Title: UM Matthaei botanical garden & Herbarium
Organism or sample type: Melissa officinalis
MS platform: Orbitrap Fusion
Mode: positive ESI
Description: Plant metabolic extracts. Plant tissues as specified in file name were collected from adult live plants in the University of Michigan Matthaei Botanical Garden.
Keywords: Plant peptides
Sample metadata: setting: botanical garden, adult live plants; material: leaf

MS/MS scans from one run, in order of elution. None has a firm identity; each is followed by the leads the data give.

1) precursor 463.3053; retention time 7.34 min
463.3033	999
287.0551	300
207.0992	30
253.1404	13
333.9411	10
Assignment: Ion formula probably C25H44NaO6+. This ion alone may not settle the call.

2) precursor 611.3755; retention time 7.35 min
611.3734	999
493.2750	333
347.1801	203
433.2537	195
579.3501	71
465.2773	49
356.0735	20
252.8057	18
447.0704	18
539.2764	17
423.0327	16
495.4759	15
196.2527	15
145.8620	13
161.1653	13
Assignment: Candidate ion formulas, none certain: C40H51O5+, score 0.08. Mass differences fit CH4O to 579.3501.

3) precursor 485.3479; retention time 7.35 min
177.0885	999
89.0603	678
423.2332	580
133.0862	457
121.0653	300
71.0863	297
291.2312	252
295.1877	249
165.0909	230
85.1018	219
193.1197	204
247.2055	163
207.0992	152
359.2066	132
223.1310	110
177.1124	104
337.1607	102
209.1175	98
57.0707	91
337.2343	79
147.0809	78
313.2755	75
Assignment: Composition C27H49O7+; not identified further. Class: Phenol ethers. A better scan would help confirm this.
Assigned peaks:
- 57.0707: C4H9+
- 71.0863: C5H11+
- 85.1018: C6H13+
- 121.0653: C8H9O+
- 147.0809: C10H11O+
- 165.0909: C10H13O2+
- 209.1175: C12H17O3+
- 247.2055: C17H27O+
- 291.2312: C19H31O2+
- 313.2755: C19H37O3+
- 359.2066: C18H31O7+

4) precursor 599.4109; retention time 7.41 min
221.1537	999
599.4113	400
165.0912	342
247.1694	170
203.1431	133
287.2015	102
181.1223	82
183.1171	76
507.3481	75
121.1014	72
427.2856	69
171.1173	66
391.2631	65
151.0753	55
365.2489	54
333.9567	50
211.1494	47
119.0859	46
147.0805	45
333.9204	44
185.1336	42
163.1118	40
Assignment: Ion formula probably C40H55O4+. Class: Prenol lipids.
Assigned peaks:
- 119.0859: C9H11+
- 121.1014: C9H13+
- 147.0805: C10H11O+
- 151.0753: C9H11O2+
- 165.0912: C10H13O2+
- 171.1173: C13H15+
- 181.1223: C11H17O2+
- 183.1171: C14H15+
- 185.1336: C14H17+
- 203.1431: C14H19O+
- 211.1494: C16H19+
- 221.1537: C14H21O2+
- 247.1694: C16H23O2+
- 287.2015: C19H27O2+
- 365.2489: C25H33O2+
- 391.2631: C27H35O2+
- 427.2856: C27H39O4+
- 507.3481: C33H47O4+
- 599.4113: C40H55O4+ precursor

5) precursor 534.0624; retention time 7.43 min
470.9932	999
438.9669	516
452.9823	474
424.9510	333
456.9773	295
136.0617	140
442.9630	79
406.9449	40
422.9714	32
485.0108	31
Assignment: Reads as inorganic or metal-containing ion.

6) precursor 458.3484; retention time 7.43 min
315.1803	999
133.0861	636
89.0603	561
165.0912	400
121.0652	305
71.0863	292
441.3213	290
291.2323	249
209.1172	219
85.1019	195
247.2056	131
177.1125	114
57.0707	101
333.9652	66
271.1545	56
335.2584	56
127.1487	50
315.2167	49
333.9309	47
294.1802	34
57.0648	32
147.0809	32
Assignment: Tentatively CCCCCCCCCc1ccc(OCCOCCOCCOCCOCCO)cc1 or a related isomer (C25H44O6, [M+NH4]+). Class: Benzene and substituted derivatives.
Candidates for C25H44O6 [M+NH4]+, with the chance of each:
- CCCCCCC(C)(C)c1ccc(OCCOCCOCCOCCOCCO)cc1: 28%
- CCCCCCCCCc1ccc(OCCOCCOCCOCCOCCO)cc1: 14%
- not listed: 58%
Assigned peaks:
- 57.0707: C4H9+
- 71.0863: C5H11+
- 85.1019: C6H13+
- 121.0652: C8H9O+
- 127.1487: C9H19+
- 165.0912: C10H13O2+
- 209.1172: C12H17O3+
- 247.2056: C17H27O+
- 271.1545: C14H23O5+
- 315.1803: C16H27O6+
- 315.2167: C17H31O5+
- 441.3213: C25H45O6+

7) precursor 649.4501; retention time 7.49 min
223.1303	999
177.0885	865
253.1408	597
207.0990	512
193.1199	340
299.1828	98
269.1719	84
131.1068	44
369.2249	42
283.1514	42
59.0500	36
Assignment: Candidate ion formulas, none certain: C32H66NaO11+, score 0.18.

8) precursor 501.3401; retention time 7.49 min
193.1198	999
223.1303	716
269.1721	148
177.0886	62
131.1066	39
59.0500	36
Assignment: Candidate ion formulas, none certain: C25H50NaO8+, score 0.24.

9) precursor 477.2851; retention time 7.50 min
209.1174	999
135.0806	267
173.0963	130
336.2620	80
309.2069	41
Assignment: Likely CCCCOCCOCC(O)COc1ccc(C(C)(C)c2ccc(OCC(O)CO)cc2)cc1 (C27H40O7, [M+H]+). Class: Benzene and substituted derivatives.
Candidates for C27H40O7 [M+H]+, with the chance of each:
- CCCCOCCOCC(O)COc1ccc(C(C)(C)c2ccc(OCC(O)CO)cc2)cc1: 73%
- not listed: 27%
Assigned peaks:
- 135.0806: C9H11O+
- 173.0963: C12H13O+
- 209.1174: C12H17O3+
- 309.2069: C18H29O4+

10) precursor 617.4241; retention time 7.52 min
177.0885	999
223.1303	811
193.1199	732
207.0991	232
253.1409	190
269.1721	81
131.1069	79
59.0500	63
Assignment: Candidate ion formulas, none certain: C31H62NaO10+, score 0.21. By mass alone: 131.1069 C7H15O2+, 59.0500 C3H7O+.

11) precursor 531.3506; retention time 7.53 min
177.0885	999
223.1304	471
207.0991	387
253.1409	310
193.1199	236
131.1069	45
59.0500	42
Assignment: Candidate ion formulas, none certain: C26H52NaO9+, score 0.30.

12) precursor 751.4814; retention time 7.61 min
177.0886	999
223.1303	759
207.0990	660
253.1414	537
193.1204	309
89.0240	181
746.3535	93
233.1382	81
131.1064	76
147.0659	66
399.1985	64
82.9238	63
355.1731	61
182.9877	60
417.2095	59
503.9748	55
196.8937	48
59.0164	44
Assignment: Candidate ion formulas, none certain: C36H72NaO14+, score 0.34. By mass alone: 89.0240 C3H5O3+.

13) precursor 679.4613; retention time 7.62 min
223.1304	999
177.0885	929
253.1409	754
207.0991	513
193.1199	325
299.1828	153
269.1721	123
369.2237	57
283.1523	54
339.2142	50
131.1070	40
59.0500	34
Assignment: Tentatively PPG (11), CC(O)COC(C)COC(C)COC(C)COC(C)COC(C)COC(C)COC(C)COC(C)COC(C)COC(C)CO (C33H68O12, [M+Na]+). This ion alone may not settle the call.
Assigned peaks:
- 269.1721: C13H26NaO4+
- 299.1828: C14H28NaO5+

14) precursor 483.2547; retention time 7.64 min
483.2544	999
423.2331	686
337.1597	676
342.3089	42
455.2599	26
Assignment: Candidate ion formulas, none certain: C20H39N2O11+, score 0.47. Mass differences fit C2H4O2 to 423.2331.

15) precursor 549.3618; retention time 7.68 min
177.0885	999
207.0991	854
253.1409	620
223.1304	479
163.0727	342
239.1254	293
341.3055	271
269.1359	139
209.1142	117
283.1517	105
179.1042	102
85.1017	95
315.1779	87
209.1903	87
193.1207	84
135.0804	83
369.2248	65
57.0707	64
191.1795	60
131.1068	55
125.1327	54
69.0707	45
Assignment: By mass alone: 131.1068 C7H15O2+, 125.1327 C9H17+, 85.1017 C6H13+, 57.0707 C4H9+.

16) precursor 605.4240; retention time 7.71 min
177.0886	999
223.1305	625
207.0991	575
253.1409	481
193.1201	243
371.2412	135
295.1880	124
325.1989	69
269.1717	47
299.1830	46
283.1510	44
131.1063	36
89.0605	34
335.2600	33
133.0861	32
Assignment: Candidate ion formulas, none certain: C30H62NaO10+, score 0.10.

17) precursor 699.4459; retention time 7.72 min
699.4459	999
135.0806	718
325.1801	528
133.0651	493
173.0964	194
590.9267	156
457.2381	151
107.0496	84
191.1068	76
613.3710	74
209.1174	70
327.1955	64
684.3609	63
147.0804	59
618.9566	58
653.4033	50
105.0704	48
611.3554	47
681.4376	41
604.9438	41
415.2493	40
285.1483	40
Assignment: Ion formula probably C39H64NaO9+. A better scan would help confirm this.
Assigned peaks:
- 105.0704: C8H9+
- 107.0496: C7H7O+
- 133.0651: C9H9O+
- 135.0806: C9H11O+
- 147.0804: C10H11O+
- 173.0964: C12H13O+
- 191.1068: C12H15O2+
- 209.1174: C12H17O3+
- 285.1483: C18H21O3+
- 325.1801: C21H25O3+
- 327.1955: C21H27O3+
- 415.2493: C25H35O5+
- 611.3554: C34H52NaO8+
- 653.4033: C37H58NaO8+
- 681.4376: C39H62NaO8+
- 699.4459: C39H64NaO9+ precursor

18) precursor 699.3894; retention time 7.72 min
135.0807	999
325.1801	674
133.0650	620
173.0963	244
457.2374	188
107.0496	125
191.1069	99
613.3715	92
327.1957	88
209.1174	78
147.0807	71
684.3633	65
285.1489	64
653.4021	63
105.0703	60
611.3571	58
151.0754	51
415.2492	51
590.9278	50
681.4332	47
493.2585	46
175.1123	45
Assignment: Tentatively CCCCOCC(O)COc1ccc(C(C)(C)c2ccc(OCC(O)COc3ccc(C(C)(C)c4ccc(OCC5CO5)cc4)cc3)cc2)cc1 or a related isomer (C43H54O8, [M+H]+). Class: Benzene and substituted derivatives.
Candidates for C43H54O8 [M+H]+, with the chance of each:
- CCCCOCC(O)COc1ccc(C(C)(C)c2ccc(OCC(O)COc3ccc(C(C)(C)c4ccc(OCC5CO5)cc4)cc3)cc2)cc1: 40%
- CC(C)COCC(O)COc1ccc(C(C)(C)c2ccc(OCC(O)COc3ccc(C(C)(C)c4ccc(OCC5CO5)cc4)cc3)cc2)cc1: 12%
- not listed: 48%
Assigned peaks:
- 105.0703: C8H9+
- 107.0496: C7H7O+
- 133.0650: C9H9O+
- 135.0807: C9H11O+
- 147.0807: C10H11O+
- 151.0754: C9H11O2+
- 173.0963: C12H13O+
- 175.1123: C12H15O+
- 191.1069: C12H15O2+
- 209.1174: C12H17O3+
- 285.1489: C18H21O3+
- 325.1801: C21H25O3+
- 327.1957: C21H27O3+
- 415.2492: C25H35O5+
- 457.2374: C30H33O4+
- 493.2585: C30H37O6+
- 611.3571: C36H51O8+

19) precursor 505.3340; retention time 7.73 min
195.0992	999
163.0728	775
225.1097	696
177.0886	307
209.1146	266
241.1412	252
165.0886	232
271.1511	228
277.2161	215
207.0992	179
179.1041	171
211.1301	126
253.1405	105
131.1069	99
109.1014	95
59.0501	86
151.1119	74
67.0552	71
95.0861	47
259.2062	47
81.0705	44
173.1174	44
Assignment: Ion formula probably C22H45N6O7+.
Assigned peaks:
- 59.0501: C3H7O+
- 67.0552: C5H7+
- 81.0705: C6H9+
- 95.0861: C7H11+
- 109.1014: C8H13+
- 131.1069: C7H15O2+
- 151.1119: C10H15O+
- 163.0728: C6H7N6+
- 165.0886: C6H9N6+
- 173.1174: C9H17O3+
- 177.0886: C7H9N6+
- 179.1041: C7H11N6+
- 195.0992: C7H11N6O+
- 207.0992: C8H11N6O+
- 209.1146: C8H13N6O+
- 225.1097: C8H13N6O2+
- 241.1412: C9H17N6O2+
- 259.2062: C18H27O+
- 277.2161: C18H29O2+

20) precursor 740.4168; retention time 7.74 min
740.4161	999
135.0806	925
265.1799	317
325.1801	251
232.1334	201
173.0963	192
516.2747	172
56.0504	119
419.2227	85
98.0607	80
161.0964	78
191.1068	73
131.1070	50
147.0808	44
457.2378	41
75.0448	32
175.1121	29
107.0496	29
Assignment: Ion formula probably C45H58NO8+.
Assigned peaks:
- 56.0504: C3H6N+
- 98.0607: C5H8NO+
- 131.1070: C7H15O2+
- 135.0806: C9H11O+
- 147.0808: C10H11O+
- 161.0964: C11H13O+
- 173.0963: C12H13O+
- 191.1068: C12H15O2+
- 232.1334: C14H18NO2+
- 265.1799: C16H25O3+
- 325.1801: C21H25O3+
- 419.2227: C27H31O4+
- 457.2378: C30H33O4+
- 516.2747: C32H38NO5+
- 740.4161: C45H58NO8+ precursor

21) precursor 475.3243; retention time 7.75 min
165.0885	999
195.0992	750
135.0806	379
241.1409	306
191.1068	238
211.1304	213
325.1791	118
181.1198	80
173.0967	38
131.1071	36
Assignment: Candidate ion formulas, none certain: C23H48NaO8+, score 0.45. By mass alone: 135.0806 C9H11O+.

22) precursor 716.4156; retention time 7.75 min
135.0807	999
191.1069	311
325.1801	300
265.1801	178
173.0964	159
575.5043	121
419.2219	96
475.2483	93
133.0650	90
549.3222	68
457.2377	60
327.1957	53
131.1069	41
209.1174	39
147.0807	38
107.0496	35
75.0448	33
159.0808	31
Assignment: Tentatively CCCCOCC(O)COc1ccc(C(C)(C)c2ccc(OCC(O)COc3ccc(C(C)(C)c4ccc(OCC5CO5)cc4)cc3)cc2)cc1 or a related isomer (C43H54O8, [M+NH4]+). Class: Benzene and substituted derivatives.
Candidates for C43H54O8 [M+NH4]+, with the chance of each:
- CCCCOCC(O)COc1ccc(C(C)(C)c2ccc(OCC(O)COc3ccc(C(C)(C)c4ccc(OCC5CO5)cc4)cc3)cc2)cc1: 37%
- CC(C)COCC(O)COc1ccc(C(C)(C)c2ccc(OCC(O)COc3ccc(C(C)(C)c4ccc(OCC5CO5)cc4)cc3)cc2)cc1: 15%
- not listed: 48%
Assigned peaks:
- 131.1069: C7H15O2+
- 133.0650: C9H9O+
- 135.0807: C9H11O+
- 173.0964: C12H13O+
- 191.1069: C12H15O2+
- 265.1801: C16H25O3+
- 325.1801: C21H25O3+
- 327.1957: C21H27O3+
- 419.2219: C27H31O4+
- 457.2377: C30H33O4+
- 475.2483: C30H35O5+
- 549.3222: C34H45O6+
